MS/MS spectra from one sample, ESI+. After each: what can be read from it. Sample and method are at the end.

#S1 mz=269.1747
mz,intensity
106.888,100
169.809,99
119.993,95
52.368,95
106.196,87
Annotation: Tentative composition C15H25O4+. A better scan would help confirm this. Some main peaks are unassigned, so the spectrum may be mixed. The spectrum may be mixed. Elutes at 8.7 min. CE 30.

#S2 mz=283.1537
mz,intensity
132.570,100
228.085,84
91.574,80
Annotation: Tentative composition C15H23O5+. A better scan would help confirm this. Some main peaks are unassigned, so the spectrum may be mixed. The spectrum may be mixed. Elutes at 8.7 min. CE 30.

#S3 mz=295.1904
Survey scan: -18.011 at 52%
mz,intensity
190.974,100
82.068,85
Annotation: Tentative composition C17H27O4+. A better scan would help confirm this. Some main peaks are unassigned, so the spectrum may be mixed. Elutes at 8.7 min. CE 30.

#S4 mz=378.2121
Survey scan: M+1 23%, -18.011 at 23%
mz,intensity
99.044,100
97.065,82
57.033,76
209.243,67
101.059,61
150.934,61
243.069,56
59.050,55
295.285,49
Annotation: Tentative composition C17H32NO8+. Elutes at 8.7 min. CE 30.
Chance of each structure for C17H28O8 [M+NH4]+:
- C(OCC(COCC1CO1)(COCC1CO1)COCC1CO1)C1CO1 (0.30)
- other (0.70)
Peaks:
- m/z 57.033 C3H5O+
- m/z 59.050 C3H7O+
- m/z 97.065 C6H9O+
- m/z 99.044 C5H7O2+
- m/z 101.059 C5H9O2+

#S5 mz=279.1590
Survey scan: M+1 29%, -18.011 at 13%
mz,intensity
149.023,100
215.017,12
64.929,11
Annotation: C16H23O4+; most likely C16H22O4 as [M+H]+. No structure assigned. Class: Benzene and substituted derivatives. Elutes at 8.7 min. CE 30.
Chance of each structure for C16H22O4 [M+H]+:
- Dibutyl phthalate, CCCCOC(=O)c1ccccc1C(=O)OCCCC (0.34)
- Octyl hydrogen phthalate, CCCCCCCCOC(=O)c1ccccc1C(=O)O (0.05)
- Diisobutyl phthalate, CC(C)COC(=O)c1ccccc1C(=O)OCC(C)C (0.05)
- other (0.56)
Peaks:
- m/z 149.023 C8H5O3+

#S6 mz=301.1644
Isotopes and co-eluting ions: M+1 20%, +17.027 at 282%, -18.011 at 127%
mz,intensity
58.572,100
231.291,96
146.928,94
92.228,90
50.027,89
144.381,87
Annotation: Tentative composition C15H25O6+. This ion alone may not settle the call. Some main peaks are unassigned, so the spectrum may be mixed. Elutes at 8.7 min. CE 30.

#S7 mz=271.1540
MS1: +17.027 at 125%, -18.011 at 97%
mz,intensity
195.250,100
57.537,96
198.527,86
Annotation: Tentative composition C14H23O5+. This ion alone may not settle the call. Some main peaks are unassigned, so the spectrum may be mixed. Elutes at 8.7 min. CE 30.

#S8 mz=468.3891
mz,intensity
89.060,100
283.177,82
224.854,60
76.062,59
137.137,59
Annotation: [M+NH4]+ of C24H50O7; a weak lead is Hexaethylene glycol monododecyl ether, CCCCCCCCCCCCOCCOCCOCCOCCOCCOCCO or something close to it. The spectrum may be mixed. Elutes at 8.7 min. CE 30.

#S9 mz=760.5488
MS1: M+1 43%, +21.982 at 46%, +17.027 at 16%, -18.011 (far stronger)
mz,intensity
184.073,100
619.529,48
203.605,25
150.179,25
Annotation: Tentative composition C41H79NO9P+. Class: Glycerophospholipids. Elutes at 8.7 min. CE 30.
Peaks:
- m/z 184.073 C5H15NO4P+
- m/z 619.529 C39H71O5+

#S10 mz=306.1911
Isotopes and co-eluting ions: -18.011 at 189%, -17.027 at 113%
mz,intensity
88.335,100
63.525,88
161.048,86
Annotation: Tentative composition C14H28NO6+. A better scan would help confirm this. Some main peaks are unassigned, so the spectrum may be mixed. Elutes at 8.7 min. CE 30.

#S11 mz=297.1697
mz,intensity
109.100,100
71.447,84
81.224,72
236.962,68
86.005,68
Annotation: Tentative composition C16H25O5+. This ion alone may not settle the call. Some main peaks are unassigned, so the spectrum may be mixed. The spectrum may be mixed. Elutes at 8.7 min. CE 30.

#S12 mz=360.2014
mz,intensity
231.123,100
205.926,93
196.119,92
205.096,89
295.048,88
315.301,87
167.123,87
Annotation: Tentative composition C17H30NO7+. This ion alone may not settle the call. Some main peaks are unassigned, so the spectrum may be mixed. The spectrum may be mixed. Elutes at 8.8 min. CE 30.

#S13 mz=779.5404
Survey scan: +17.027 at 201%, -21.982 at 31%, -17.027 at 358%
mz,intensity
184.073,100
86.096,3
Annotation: Tentative composition C44H77NO8P+. Elutes at 8.8 min. CE 30.

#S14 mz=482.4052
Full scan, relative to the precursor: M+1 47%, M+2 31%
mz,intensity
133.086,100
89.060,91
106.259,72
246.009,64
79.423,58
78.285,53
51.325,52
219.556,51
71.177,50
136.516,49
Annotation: The ion is C25H56NO7+. A better scan would help confirm this. Some main peaks are unassigned, so the spectrum may be mixed. Elutes at 8.8 min. CE 30.

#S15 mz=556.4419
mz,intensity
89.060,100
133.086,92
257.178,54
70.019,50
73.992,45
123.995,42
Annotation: C28H62NO9+; most likely C28H58O9 as [M+NH4]+. No structure assigned. Class: Organooxygen compounds. Elutes at 8.8 min. CE 30.
Chance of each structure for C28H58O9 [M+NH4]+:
- Octaethylene glycol monododecyl ether, CCCCCCCCCCCCOCCOCCOCCOCCOCCOCCOCCOCCO (0.49)
- CCCCCCCOCCOCCOCCOCCOCCOCCOCCOCCOCCCCC (0.08)
- CCCCCCOCCOCCOCCOCCOCCOCCOCCOCCOCCCCCC (0.08)
- other (0.35)
Peaks:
- m/z 89.060 C4H9O2+
- m/z 133.086 C6H13O3+

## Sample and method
Species: Caenorhabditis elegans
Acquired on: Thermo Orbitrap ID-X Tribrid
Sample: method: positive mode lipidomics, C18; material: whole worms (day 1 adults); time: day 1 adult; medium: NGM plates with OP50, 51 mM NaCl; genotype: wild type; sample source: C.Elegans tissue
Project: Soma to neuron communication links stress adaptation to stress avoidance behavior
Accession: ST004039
